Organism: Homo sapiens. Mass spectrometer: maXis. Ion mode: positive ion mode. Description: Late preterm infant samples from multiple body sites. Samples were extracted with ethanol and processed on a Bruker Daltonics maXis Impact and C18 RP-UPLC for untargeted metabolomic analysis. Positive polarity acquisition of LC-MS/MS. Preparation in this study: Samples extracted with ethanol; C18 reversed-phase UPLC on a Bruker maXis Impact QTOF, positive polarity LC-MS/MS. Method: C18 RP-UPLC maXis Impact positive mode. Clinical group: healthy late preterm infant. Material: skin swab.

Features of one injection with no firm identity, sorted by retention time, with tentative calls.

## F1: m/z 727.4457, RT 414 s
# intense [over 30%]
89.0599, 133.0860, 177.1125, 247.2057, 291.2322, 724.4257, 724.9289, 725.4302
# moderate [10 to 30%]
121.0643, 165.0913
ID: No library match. Formula: undetermined. Low-mass fragments fit 89.0599 C4H9O2+. Possible markers: 89.0599 (polyethylene glycol unit).

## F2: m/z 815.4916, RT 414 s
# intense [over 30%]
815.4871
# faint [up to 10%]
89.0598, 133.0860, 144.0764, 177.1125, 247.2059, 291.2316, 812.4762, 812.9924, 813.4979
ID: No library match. Formula: undetermined. Low-mass fragments fit 89.0598 C4H9O2+. Possible markers: 89.0598 (polyethylene glycol unit).

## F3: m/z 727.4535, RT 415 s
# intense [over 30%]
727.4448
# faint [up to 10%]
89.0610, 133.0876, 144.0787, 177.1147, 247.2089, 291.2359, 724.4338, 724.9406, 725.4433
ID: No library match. Formula: undetermined. Low-mass fragments fit 89.0610 C4H9O2+. Possible markers: 89.0610 (polyethylene glycol unit).

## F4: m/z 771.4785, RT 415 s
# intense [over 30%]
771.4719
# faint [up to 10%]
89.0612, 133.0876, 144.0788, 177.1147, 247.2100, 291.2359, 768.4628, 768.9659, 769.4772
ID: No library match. Formula: undetermined. Low-mass fragments fit 89.0612 C4H9O2+. Possible markers: 89.0612 (polyethylene glycol unit).

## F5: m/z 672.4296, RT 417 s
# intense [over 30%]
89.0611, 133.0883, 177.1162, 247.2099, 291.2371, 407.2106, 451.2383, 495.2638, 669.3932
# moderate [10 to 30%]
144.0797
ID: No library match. Formula: undetermined. Low-mass fragments fit 89.0611 C4H9O2+. Possible markers: 89.0611 (polyethylene glycol unit).

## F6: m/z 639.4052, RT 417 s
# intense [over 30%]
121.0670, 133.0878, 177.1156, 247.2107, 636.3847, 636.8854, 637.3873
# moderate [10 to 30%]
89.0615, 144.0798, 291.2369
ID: Tentative composition C33H60NaO10+. This scan alone may not settle the call.

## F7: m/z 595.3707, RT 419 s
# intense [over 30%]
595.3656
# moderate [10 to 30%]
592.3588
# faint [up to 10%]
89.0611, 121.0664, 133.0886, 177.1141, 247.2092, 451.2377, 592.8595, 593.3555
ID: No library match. Formula: undetermined. Low-mass fragments fit 89.0611 C4H9O2+. Possible markers: 89.0611 (polyethylene glycol unit).

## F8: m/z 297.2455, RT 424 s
# intense [over 30%]
81.0707 [C6H9+], 93.0709 [C7H9+], 95.0865 [C7H11+], 109.1021 [C8H13+], 135.1183 [C10H15+], 153.1294 [C10H17O+], 169.1604 [C11H21O+], 183.1395 [C11H19O2+]
# moderate [10 to 30%]
107.0863 [C8H11+], 169.1246 [C10H17O2+]
ID: Ion formula C18H33O3+; adduct and structure open. (p = 1.00)

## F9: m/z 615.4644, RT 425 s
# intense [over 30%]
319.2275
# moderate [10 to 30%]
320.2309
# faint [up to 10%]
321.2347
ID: Ion formula C36H64NaO6+; adduct and structure open. This scan alone may not settle the call. (p = 0.94)

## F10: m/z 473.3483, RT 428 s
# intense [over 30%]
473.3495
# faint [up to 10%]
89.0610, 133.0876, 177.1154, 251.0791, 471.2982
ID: Tentative composition C26H49O7+.

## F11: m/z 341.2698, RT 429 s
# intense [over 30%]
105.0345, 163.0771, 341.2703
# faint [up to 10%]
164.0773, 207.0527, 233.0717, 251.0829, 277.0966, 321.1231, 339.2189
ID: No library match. Formula candidates: C20H37O4+ (37% of fragment height).

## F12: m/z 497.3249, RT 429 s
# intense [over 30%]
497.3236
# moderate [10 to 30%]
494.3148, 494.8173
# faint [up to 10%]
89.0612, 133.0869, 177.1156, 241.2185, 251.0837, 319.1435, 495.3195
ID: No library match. Formula: undetermined. Low-mass fragments fit 89.0612 C4H9O2+. Possible markers: 89.0612 (polyethylene glycol unit).

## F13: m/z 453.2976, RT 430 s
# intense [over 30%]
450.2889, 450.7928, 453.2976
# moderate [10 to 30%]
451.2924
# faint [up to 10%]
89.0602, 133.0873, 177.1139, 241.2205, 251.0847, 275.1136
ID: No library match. Formula: undetermined. Low-mass fragments fit 89.0602 C4H9O2+. Possible markers: 89.0602 (polyethylene glycol unit).

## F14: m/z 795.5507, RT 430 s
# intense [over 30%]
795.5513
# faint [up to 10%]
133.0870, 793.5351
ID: Tentative composition C39H80NaO14+. This ion alone may not settle the call.

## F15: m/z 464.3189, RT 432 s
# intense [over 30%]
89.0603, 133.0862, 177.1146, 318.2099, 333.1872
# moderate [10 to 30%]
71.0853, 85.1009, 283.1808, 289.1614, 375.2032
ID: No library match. Formula: undetermined. Low-mass fragments fit 89.0603 C4H9O2+, 85.1009 C6H13+, 71.0853 C5H11+. Possible markers: 89.0603 (polyethylene glycol unit).
